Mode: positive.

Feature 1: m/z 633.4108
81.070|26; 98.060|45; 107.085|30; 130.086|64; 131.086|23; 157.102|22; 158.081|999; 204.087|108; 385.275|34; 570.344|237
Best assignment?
By mass alone: 158.081 C7H12NO3+, 130.086 C6H12NO2+. Tentative formulas, best first: C35H57N2O8+ (80% of fragment height). Eluted at 644 s.

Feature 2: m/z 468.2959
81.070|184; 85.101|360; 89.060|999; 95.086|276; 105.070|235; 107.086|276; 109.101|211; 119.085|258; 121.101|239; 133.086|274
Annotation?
Likely formula C25H38O7 ([M+NH4]+, ion C25H42NO7+). Eluted at 636 s.
Annotated peaks: 81.070: C6H9+ | 85.101: C6H13+ | 95.086: C7H11+ | 105.070: C8H9+ | 107.086: C8H11+ | 109.101: C8H13+ | 119.085: C9H11+

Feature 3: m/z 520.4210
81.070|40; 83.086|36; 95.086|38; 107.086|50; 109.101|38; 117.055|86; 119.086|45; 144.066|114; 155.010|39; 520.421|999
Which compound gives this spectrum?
Tentative formulas, best first: C28H58NO7+ (87% of fragment height). Under C28H58NO7+: peaks explained: 119.086 C9H11+, 117.055 C5H9O3+, 109.101 C8H13+, 107.086 C8H11+, 95.086 C7H11+, 83.086 C6H11+, 81.070 C6H9+. Eluted at 610 s.

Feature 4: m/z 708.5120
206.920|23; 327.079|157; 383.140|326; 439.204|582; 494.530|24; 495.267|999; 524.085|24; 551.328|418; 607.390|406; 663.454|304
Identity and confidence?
Precursor loses C2H7N to 663.454. Tentative formulas, best first: C44H71NO4P+ (82% of fragment height). Eluted at 697 s.

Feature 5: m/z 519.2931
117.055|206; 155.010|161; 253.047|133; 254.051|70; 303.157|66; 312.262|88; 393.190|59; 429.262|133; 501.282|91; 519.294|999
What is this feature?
Likely formula C27H44O8 ([M+Na]+, ion C27H44NaO8+). Eluted at 612 s.
Annotated peaks: 117.055: C5H9O3+ | 303.157: C16H24NaO4+ | 393.190: C19H30NaO7+ | 429.262: C24H38NaO5+ (loss of C3H6O3) | 501.282: C27H42NaO7+ (loss of H2O) | 519.294: precursor

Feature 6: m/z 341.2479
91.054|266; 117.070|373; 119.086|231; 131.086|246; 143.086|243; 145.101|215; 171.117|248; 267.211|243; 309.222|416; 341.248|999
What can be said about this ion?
A weak lead: FA 22:6;O methyl ester, C23H34O3, [M+H-H2O]+. Eluted at 659 s.
Annotated peaks: 91.054: C7H7+ | 117.070: C9H9+ | 119.086: C9H11+ | 131.086: C10H11+ | 143.086: C11H11+ | 171.117: C13H15+ | 267.211: C20H27+ (loss of C3H6O2) | 309.222: C22H29O+ (loss of CH4O) | 341.248: precursor

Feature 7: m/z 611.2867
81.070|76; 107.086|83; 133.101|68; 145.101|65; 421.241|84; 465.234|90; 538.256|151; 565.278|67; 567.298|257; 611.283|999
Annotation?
Precursor loses CO2 to 567.298. By mass alone: 107.086 C8H11+, 81.070 C6H9+. Eluted at 621 s.

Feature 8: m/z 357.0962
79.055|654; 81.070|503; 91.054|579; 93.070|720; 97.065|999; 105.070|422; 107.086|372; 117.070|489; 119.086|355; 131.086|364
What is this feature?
By mass alone: 131.086 C10H11+, 119.086 C9H11+, 117.070 C9H9+, 107.086 C8H11+, 105.070 C8H9+, 97.065 C6H9O+, 93.070 C7H9+, 91.054 C7H7+, 81.070 C6H9+, 79.055 C6H7+. Possible markers: 91.054 (benzyl or tropylium). Tentative formulas, best first: C19H17O7+ (100% of fragment height). Eluted at 644 s.

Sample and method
Source given for the study: Ocean Environmental Samples
MS platform: Q Exactive
Method: Q Exactive
Title: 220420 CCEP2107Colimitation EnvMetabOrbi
